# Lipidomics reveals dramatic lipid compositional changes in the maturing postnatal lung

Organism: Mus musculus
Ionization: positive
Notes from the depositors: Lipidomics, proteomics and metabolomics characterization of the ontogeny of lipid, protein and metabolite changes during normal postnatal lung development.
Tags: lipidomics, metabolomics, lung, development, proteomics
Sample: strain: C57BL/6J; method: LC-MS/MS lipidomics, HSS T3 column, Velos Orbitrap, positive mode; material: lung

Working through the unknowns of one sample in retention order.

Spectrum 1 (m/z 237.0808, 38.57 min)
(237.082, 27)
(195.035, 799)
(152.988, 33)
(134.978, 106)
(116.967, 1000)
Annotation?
Likely calcium adduct ion: CaC8H21O3S+.

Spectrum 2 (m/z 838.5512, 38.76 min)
(821.535, 92)
(820.607, 273)
(793.542, 20)
(779.549, 191)
(767.498, 26)
(765.547, 45)
(697.441, 50) = C38H66O9P+
(655.625, 31)
(653.575, 1000)
(652.689, 55)
(651.561, 41)
(622.369, 21)
(621.547, 294)
(582.391, 23)
(527.226, 21)
(523.486, 24)
(513.836, 25)
(509.277, 292)
(496.258, 22)
(438.217, 44) = C26H33NO3P+
(437.181, 709) = C25H27NO6+•
(198.947, 44)
(183.971, 175)
Which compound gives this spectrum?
Tentative composition C46H81NO10P+. This scan alone may not settle the call.

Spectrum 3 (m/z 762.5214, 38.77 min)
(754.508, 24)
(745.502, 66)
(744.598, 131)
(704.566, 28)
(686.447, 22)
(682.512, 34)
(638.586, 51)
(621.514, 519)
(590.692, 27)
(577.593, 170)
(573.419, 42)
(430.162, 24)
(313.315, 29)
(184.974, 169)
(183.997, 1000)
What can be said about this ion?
Tentative composition C40H77NO10P+. This scan alone may not settle the call. Much of the strong signal is not assigned to this ion.

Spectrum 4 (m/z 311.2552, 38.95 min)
(311.256, 1000) = precursor
(293.226, 5)
(279.230, 52) = C18H31O2+ loss of CH4O
(268.948, 23)
(261.219, 22) = C18H29O+ loss of CH6O2
(243.209, 11) = C18H27+ loss of CH8O3
(237.219, 54) = C16H29O+ loss of C3H6O2
(233.224, 9) = C17H29+ loss of C2H6O3
(219.209, 47) = C16H27+ loss of C3H8O3
(214.162, 9)
(184.854, 13)
(181.158, 7) = C12H21O+
(177.163, 13) = C13H21+
(167.142, 12) = C11H19O+
(163.147, 28) = C12H19+
(161.132, 6) = C12H17+
(153.126, 21) = C10H17O+
(151.147, 15) = C11H19+
(149.131, 73) = C11H17+
(141.127, 14) = C9H17O+
(139.111, 30) = C9H15O+
(137.131, 37) = C10H17+
(135.116, 126) = C10H15+
(125.095, 23) = C8H13O+
(123.116, 63) = C9H15+
(121.100, 125) = C9H13+
(113.096, 8) = C7H13O+
(111.116, 41) = C8H15+
(111.080, 23) = C7H11O+
(109.100, 73) = C8H13+
(107.085, 44) = C8H11+
(99.080, 12) = C6H11O+
(97.101, 81) = C7H13+
(97.064, 23) = C6H9O+
(95.085, 112) = C7H11+
(93.069, 34) = C7H9+
What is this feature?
Composition C19H35O3+; not identified further.

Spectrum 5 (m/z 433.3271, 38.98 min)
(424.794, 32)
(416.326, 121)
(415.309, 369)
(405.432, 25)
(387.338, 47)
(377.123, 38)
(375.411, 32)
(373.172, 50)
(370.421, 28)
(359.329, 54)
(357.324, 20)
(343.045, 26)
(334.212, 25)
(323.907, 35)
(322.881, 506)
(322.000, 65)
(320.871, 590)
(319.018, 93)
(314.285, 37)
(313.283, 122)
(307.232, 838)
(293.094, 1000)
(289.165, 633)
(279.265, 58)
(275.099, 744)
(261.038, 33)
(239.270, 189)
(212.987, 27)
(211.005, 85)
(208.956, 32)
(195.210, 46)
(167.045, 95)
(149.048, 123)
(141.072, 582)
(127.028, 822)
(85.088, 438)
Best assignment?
Tentative composition C27H45O4+. Much of the strong signal is not assigned to this ion.

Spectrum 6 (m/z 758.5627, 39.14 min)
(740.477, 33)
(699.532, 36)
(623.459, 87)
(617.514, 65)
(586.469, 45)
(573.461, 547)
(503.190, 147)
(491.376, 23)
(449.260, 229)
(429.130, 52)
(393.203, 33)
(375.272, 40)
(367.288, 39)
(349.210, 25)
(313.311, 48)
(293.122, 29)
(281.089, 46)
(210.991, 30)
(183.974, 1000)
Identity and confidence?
Tentative composition C42H81NO8P+. This scan alone may not settle the call. Much of the strong signal is not assigned to this ion.

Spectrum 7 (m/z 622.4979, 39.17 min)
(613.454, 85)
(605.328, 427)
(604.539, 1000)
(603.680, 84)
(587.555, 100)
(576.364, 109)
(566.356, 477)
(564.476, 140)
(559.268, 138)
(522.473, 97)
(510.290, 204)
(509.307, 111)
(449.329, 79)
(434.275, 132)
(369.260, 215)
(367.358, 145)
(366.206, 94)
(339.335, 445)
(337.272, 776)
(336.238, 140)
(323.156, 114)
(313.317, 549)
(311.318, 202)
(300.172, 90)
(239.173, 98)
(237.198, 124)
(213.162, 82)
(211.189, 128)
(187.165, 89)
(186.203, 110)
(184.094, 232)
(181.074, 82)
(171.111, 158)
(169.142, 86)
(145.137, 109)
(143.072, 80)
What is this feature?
Tentative composition C37H68NO6+. This scan alone may not settle the call. Much of the strong signal is not assigned to this ion.

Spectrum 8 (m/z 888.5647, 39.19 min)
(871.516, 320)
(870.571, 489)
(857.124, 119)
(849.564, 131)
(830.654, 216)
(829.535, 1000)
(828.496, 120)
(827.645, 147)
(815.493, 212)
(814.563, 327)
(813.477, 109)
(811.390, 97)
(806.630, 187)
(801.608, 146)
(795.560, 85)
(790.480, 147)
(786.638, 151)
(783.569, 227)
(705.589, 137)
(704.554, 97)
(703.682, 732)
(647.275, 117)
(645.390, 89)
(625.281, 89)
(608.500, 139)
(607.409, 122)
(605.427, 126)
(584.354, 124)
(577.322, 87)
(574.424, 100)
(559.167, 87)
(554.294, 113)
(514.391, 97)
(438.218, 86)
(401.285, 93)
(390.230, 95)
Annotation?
Tentative composition C48H84NNaO10P+. This ion alone may not settle the call.
